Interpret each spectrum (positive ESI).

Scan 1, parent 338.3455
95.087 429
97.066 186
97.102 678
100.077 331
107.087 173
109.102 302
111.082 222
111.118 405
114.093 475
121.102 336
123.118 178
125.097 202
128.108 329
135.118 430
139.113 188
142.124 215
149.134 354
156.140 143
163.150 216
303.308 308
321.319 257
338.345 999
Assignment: Tentatively the lipid FA 22:1 amide (C22H43NO, [M+H]+). Estimated probability 0.96. Retention time: 80.9 min.
Peak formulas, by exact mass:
95.087 = C7H11+
97.066 = C6H9O+
97.102 = C7H13+
100.077 = C5H10NO+
107.087 = C8H11+
109.102 = C8H13+
111.082 = C7H11O+
111.118 = C8H15+
114.093 = C6H12NO+
121.102 = C9H13+
123.118 = C9H15+
125.097 = C8H13O+
128.108 = C7H14NO+
135.118 = C10H15+
139.113 = C9H15O+
142.124 = C8H16NO+
149.134 = C11H17+
156.140 = C9H18NO+
163.150 = C12H19+
303.308 = C22H39+ (loss of H2O + NH3)
321.319 = C22H41O+ (loss of NH3)
338.345 = precursor

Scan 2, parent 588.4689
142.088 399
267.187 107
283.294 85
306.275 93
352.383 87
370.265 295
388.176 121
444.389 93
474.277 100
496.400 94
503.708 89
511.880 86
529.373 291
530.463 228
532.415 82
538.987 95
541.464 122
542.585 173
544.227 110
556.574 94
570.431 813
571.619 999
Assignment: Tentative composition C36H62NO5+. This scan alone may not settle the call. Retention time: 81.8 min.

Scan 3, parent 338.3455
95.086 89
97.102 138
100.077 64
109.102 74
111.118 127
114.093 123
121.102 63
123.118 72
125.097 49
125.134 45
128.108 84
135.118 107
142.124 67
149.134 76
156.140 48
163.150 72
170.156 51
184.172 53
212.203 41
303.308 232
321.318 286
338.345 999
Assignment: Tentatively the lipid FA 22:1 amide (C22H43NO, [M+H]+). Estimated probability 0.56. Retention time: 83.0 min.
Peak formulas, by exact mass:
95.086 = C7H11+
97.102 = C7H13+
100.077 = C5H10NO+
109.102 = C8H13+
111.118 = C8H15+
114.093 = C6H12NO+
121.102 = C9H13+
123.118 = C9H15+
125.097 = C8H13O+
125.134 = C9H17+
128.108 = C7H14NO+
135.118 = C10H15+
142.124 = C8H16NO+
149.134 = C11H17+
156.140 = C9H18NO+
163.150 = C12H19+
170.156 = C10H20NO+
184.172 = C11H22NO+
212.203 = C13H26NO+
303.308 = C22H39+ (loss of H2O + NH3)
321.318 = C22H41O+ (loss of NH3)
338.345 = precursor

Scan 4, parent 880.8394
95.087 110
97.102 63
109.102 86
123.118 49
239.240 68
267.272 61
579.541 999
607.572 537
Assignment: Tentative composition C55H110NO6+. Retention time: 75.8 min.
Peak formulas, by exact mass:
95.087 = C7H11+
97.102 = C7H13+
109.102 = C8H13+
123.118 = C9H15+
239.240 = C16H31O+
267.272 = C18H35O+
579.541 = C37H71O4+
607.572 = C39H75O4+

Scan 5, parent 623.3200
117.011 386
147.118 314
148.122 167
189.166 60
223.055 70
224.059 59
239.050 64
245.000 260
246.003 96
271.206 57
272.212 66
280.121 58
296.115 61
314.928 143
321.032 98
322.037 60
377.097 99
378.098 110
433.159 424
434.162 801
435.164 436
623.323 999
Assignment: Tentative composition C33H51O7P2+. What was isolated is the M+2 isotope of that ion. Estimated probability 0.63. Retention time: 82.2 min.

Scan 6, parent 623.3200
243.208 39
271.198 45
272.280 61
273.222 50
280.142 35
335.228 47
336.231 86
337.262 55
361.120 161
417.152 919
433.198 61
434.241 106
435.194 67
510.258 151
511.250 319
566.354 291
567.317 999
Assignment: Tentative composition C33H51O7P2+. What was isolated is the M+2 isotope of that ion. Retention time: 77.9 min.

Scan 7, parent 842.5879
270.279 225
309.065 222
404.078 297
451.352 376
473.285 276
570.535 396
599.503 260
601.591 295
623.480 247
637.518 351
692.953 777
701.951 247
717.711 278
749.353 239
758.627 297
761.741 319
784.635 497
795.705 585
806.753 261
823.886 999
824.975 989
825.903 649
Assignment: Tentative composition C50H76N5O6+. Another ion of the same compound would help confirm this. Retention time: 81.1 min.

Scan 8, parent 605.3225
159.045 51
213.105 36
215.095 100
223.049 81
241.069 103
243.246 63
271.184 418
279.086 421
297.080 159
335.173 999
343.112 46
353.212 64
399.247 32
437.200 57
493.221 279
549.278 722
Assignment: Likely Bis (2,4-di-tert-butylphenyl) pentaerythritol diphosphite, CC(C)(C)c1ccc(OP2OCC3(CO2)COP(Oc2ccc(C(C)(C)C)cc2C(C)(C)C)OC3)c(C(C)(C)C)c1 (C33H50O6P2, [M+H]+). This scan alone may not settle the call. Estimated probability 0.73. Retention time: 80.5 min.
Possible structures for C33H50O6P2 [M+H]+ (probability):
Bis (2,4-di-tert-butylphenyl) pentaerythritol diphosphite, CC(C)(C)c1ccc(OP2OCC3(CO2)COP(Oc2ccc(C(C)(C)C)cc2C(C)(C)C)OC3)c(C(C)(C)C)c1, p=73%
none of these, p=27%
Peak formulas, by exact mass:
159.045 = C10H7O2+

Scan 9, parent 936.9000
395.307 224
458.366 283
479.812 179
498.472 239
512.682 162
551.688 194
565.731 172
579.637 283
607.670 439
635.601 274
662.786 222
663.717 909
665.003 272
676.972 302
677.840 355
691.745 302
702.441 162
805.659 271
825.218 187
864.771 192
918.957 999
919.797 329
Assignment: Tentative composition C59H118NO6+. Retention time: 76.0 min.

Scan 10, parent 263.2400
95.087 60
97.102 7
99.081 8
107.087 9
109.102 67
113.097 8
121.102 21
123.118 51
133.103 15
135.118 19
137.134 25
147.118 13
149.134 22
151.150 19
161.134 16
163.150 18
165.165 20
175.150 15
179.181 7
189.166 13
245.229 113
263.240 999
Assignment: Likely formula C18H32O2 ([M+H-H2O]+, ion C18H31O+). Likely class: Fatty Acyls. Estimated probability 0.82. Retention time: 82.6 min.
Peak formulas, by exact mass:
95.087 = C7H11+
97.102 = C7H13+
99.081 = C6H11O+
107.087 = C8H11+
109.102 = C8H13+
113.097 = C7H13O+
121.102 = C9H13+
123.118 = C9H15+
133.103 = C10H13+
135.118 = C10H15+
137.134 = C10H17+
147.118 = C11H15+
149.134 = C11H17+
151.150 = C11H19+
161.134 = C12H17+
163.150 = C12H19+
165.165 = C12H21+ (loss of C6H10O)
175.150 = C13H19+ (loss of C5H12O)
179.181 = C13H23+ (loss of C5H8O)
189.166 = C14H21+ (loss of C4H10O)
245.229 = C18H29+ (loss of H2O)
263.240 = precursor

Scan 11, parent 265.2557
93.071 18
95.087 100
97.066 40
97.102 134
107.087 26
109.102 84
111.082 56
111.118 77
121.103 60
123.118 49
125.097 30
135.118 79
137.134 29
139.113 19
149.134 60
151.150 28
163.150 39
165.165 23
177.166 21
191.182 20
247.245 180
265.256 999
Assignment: Tentative composition C18H33O+. Estimated probability 0.80. Retention time: 76.5 min.
Peak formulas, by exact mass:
93.071 = C7H9+
95.087 = C7H11+
97.066 = C6H9O+
97.102 = C7H13+
107.087 = C8H11+
109.102 = C8H13+
111.082 = C7H11O+
111.118 = C8H15+
121.103 = C9H13+
123.118 = C9H15+
125.097 = C8H13O+
135.118 = C10H15+
137.134 = C10H17+
139.113 = C9H15O+
149.134 = C11H17+
151.150 = C11H19+
163.150 = C12H19+
165.165 = C12H21+
177.166 = C13H21+ (loss of C5H12O)
191.182 = C14H23+ (loss of C4H10O)
247.245 = C18H31+ (loss of H2O)
265.256 = precursor

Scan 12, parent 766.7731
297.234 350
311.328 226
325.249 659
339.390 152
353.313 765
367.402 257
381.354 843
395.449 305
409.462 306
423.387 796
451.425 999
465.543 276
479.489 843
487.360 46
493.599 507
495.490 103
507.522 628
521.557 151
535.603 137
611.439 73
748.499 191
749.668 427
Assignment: Tentative composition C49H100NO4+. This scan alone may not settle the call. Retention time: 75.7 min.

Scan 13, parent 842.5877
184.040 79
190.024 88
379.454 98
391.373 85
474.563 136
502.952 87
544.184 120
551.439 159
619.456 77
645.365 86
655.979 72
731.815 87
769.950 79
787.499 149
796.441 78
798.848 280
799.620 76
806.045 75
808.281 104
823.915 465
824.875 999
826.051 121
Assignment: Tentative composition C50H76N5O6+. Another ion of the same compound would help confirm this. Retention time: 79.0 min.

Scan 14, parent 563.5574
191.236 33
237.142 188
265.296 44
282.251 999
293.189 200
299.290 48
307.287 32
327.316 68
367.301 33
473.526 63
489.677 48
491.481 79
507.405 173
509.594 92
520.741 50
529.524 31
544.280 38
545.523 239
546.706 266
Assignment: Tentative composition C36H71N2O2+. This scan alone may not settle the call. Much of the strong signal is not assigned to this ion. Retention time: 80.8 min.

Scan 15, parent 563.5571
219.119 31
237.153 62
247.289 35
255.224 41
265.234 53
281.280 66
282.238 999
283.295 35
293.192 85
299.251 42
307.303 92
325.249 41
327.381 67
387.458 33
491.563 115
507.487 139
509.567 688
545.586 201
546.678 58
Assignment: Tentative composition C36H71N2O2+. This scan alone may not settle the call. Estimated probability 0.82. Retention time: 76.6 min.
Peak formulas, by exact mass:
307.303 = C21H39O+
491.563 = C35H71+ (loss of CN2O2)

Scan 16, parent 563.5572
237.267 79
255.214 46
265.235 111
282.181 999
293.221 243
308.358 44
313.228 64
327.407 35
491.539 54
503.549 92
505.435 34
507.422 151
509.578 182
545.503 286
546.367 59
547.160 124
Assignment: Tentative composition C36H71N2O2+. This scan alone may not settle the call. Much of the strong signal is not assigned to this ion. Retention time: 79.7 min.

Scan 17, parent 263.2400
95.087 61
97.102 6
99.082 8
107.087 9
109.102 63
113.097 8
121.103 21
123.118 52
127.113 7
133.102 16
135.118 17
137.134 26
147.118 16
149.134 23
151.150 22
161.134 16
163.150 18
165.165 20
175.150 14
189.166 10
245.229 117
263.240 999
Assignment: Likely formula C18H32O2 ([M+H-H2O]+, ion C18H31O+). Likely class: Fatty Acyls. Estimated probability 0.82. Retention time: 79.4 min.
Peak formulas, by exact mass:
95.087 = C7H11+
97.102 = C7H13+
99.082 = C6H11O+
107.087 = C8H11+
109.102 = C8H13+
113.097 = C7H13O+
121.103 = C9H13+
123.118 = C9H15+
127.113 = C8H15O+
133.102 = C10H13+
135.118 = C10H15+
137.134 = C10H17+
147.118 = C11H15+
149.134 = C11H17+
151.150 = C11H19+
161.134 = C12H17+
163.150 = C12H19+
165.165 = C12H21+ (loss of C6H10O)
175.150 = C13H19+ (loss of C5H12O)
189.166 = C14H21+ (loss of C4H10O)
245.229 = C18H29+ (loss of H2O)
263.240 = precursor

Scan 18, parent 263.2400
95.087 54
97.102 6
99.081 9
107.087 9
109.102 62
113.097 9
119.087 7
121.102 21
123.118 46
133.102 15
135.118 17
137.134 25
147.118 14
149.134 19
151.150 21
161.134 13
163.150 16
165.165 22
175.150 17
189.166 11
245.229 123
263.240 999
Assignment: Likely formula C18H32O2 ([M+H-H2O]+, ion C18H31O+). Estimated probability 0.82. Retention time: 81.5 min.
Peak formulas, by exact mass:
95.087 = C7H11+
97.102 = C7H13+
99.081 = C6H11O+
107.087 = C8H11+
109.102 = C8H13+
113.097 = C7H13O+
119.087 = C9H11+
121.102 = C9H13+
123.118 = C9H15+
133.102 = C10H13+
135.118 = C10H15+
137.134 = C10H17+
147.118 = C11H15+
149.134 = C11H17+
151.150 = C11H19+
161.134 = C12H17+
163.150 = C12H19+
165.165 = C12H21+ (loss of C6H10O)
175.150 = C13H19+ (loss of C5H12O)
189.166 = C14H21+ (loss of C4H10O)
245.229 = C18H29+ (loss of H2O)
263.240 = precursor

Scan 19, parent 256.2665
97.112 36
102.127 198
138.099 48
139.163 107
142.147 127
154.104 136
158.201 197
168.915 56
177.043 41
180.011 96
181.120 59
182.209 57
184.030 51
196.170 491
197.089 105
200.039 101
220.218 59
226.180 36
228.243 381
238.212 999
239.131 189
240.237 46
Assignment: Tentative composition C16H34NO+. This scan alone may not settle the call. Much of the strong signal is not assigned to this ion. Retention time: 82.6 min.

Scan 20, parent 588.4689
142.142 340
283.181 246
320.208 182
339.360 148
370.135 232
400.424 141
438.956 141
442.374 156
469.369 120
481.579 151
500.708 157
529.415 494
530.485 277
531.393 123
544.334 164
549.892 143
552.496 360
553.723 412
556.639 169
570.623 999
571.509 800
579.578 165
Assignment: Tentative composition C36H62NO5+. This scan alone may not settle the call. Much of the strong signal is not assigned to this ion. Retention time: 82.9 min.

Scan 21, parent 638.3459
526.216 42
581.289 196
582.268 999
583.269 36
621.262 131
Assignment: Tentative composition C33H54NO7P2+. Another ion of the same compound would help confirm this. Much of the strong signal is not assigned to this ion. Retention time: 77.3 min.

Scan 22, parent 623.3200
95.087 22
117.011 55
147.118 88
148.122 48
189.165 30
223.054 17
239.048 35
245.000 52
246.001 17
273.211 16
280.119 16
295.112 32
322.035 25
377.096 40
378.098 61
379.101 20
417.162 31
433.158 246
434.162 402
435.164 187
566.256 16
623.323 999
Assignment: Tentative composition C33H51O7P2+. What was isolated is the M+2 isotope of that ion. Estimated probability 0.56. Retention time: 75.5 min.

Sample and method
Sample origin: Mus musculus
MS platform: LTQ Orbitrap Velos
Preparation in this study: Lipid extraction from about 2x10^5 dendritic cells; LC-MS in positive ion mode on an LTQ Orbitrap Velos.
Treatment: untreated
Time: 0 h
Method: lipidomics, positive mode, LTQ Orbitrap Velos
Material: dendritic cells
Title: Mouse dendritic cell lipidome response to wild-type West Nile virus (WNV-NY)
